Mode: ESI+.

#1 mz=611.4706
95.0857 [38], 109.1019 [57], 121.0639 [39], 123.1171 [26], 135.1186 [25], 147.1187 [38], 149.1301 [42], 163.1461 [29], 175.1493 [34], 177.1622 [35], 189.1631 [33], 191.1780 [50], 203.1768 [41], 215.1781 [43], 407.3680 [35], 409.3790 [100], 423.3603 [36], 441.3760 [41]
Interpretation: Tentative composition C39H63O5+. This ion alone may not settle the call. (p = 0.80). Elutes at 15.7 min.
Peaks:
95.0857: C7H11+
109.1019: C8H13+
121.0639: C8H9O+
177.1622: C13H21+
189.1631: C14H21+
203.1768: C15H23+
215.1781: C16H23+
407.3680: C30H47+
409.3790: C30H49+
423.3603: C30H47O+ (loss of C9H16O4)
441.3760: C30H49O2+ (loss of C9H14O3)

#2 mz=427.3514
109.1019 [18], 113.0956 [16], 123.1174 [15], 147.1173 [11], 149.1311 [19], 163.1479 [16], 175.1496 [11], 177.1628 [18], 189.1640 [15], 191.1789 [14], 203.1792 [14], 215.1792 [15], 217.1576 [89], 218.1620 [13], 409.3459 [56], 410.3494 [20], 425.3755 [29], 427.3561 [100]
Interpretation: Likely formula C29H46O2 ([M+H]+, ion C29H47O2+). A better scan would help confirm this. (p = 0.77). Elutes at 15.7 min.
Peaks:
109.1019: C8H13+
113.0956: C7H13O+
147.1173: C11H15+
177.1628: C13H21+
189.1640: C14H21+
203.1792: C15H23+
215.1792: C16H23+
217.1576: C15H21O+
409.3459: C29H45O+ (loss of H2O)
427.3561: precursor

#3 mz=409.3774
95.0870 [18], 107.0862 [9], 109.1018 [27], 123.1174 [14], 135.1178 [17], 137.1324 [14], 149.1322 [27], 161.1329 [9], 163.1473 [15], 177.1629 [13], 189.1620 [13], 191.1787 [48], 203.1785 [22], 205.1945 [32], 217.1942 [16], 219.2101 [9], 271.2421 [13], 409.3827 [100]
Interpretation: Tentative composition C30H49+. A better scan would help confirm this. (p = 0.90). Elutes at 15.8 min.
Peaks:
95.0870: C7H11+
107.0862: C8H11+
109.1018: C8H13+
137.1324: C10H17+
177.1629: C13H21+
189.1620: C14H21+
203.1785: C15H23+
205.1945: C15H25+
217.1942: C16H25+ (loss of C14H24)
219.2101: C16H27+ (loss of C14H22)
271.2421: C20H31+ (loss of C10H18)
409.3827: precursor

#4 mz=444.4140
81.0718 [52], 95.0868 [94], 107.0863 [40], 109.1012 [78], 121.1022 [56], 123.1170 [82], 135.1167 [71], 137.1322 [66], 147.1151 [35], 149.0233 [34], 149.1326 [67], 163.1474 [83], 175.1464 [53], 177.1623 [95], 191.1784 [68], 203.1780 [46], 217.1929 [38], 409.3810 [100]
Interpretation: Likely formula C30H50O ([M+NH4]+, ion C30H54NO+). Class: Prenol lipids. A better scan would help confirm this. (p = 0.82). Elutes at 15.8 min.
Peaks:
95.0868: C7H11+
107.0863: C8H11+
109.1012: C8H13+
137.1322: C10H17+
147.1151: C11H15+
177.1623: C13H21+
203.1780: C15H23+
217.1929: C16H25+
409.3810: C30H49+ (loss of H2O + NH3)

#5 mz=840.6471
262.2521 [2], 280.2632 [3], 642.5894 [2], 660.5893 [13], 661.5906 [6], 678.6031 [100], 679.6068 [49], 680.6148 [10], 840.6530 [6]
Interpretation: Probably HexCer 42:3;O4, C48H89NO10, as [M+H]+. (p = 0.81). Elutes at 15.9 min.
Peaks:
660.5893: C42H78NO4+ (loss of C6H12O6)
678.6031: C42H80NO5+ (loss of C6H10O5)
680.6148: C42H82NO5+ (loss of C6H8O5)
840.6530: precursor

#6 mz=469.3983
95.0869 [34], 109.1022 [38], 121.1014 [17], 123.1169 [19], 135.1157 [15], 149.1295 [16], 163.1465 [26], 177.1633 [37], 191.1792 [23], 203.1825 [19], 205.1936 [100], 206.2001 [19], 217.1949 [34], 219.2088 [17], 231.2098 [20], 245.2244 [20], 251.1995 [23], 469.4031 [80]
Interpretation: Candidate ion formulas, none certain: C27H53N2O4+ (score 0.76, explains 92%); C32H53O2+ (score 0.21, explains 88%). If right, neutral C27H52N2O4, [M+H]+. If C27H53N2O4+: fragment formulas: 251.1995 C16H27O2+, 231.2098 C17H27+, 217.1949 C16H25+, 205.1936 C15H25+, 177.1633 C13H21+, 109.1022 C8H13+, 95.0869 C7H11+. Elutes at 15.9 min.

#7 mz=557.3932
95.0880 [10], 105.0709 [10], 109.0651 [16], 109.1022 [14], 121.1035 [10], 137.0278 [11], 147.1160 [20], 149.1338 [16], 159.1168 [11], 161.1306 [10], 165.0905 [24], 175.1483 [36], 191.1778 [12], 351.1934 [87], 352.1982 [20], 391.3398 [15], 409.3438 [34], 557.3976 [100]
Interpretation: Low-mass fragments fit 109.1022 C8H13+. Candidate ion formulas, none certain: C33H53N2O5+ (score 0.28, explains 88%). Elutes at 15.9 min.

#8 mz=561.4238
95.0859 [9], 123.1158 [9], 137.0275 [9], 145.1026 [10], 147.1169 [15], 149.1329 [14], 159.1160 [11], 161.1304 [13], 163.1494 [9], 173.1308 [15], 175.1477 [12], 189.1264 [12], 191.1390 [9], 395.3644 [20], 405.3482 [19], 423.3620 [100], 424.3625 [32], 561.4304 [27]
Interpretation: Low-mass fragments fit 95.0859 C7H11+. Candidate ion formulas, none certain: C33H57N2O5+ (score 0.15, explains 100%). Elutes at 16.0 min.

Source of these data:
Source given for the study: eudicotyledons
Acquired on: Maxis II q-TOF
Preparation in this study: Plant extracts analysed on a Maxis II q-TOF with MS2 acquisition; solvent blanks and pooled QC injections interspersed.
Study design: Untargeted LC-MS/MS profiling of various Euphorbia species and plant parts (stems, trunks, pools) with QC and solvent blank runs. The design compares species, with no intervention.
Title: Various plant parts
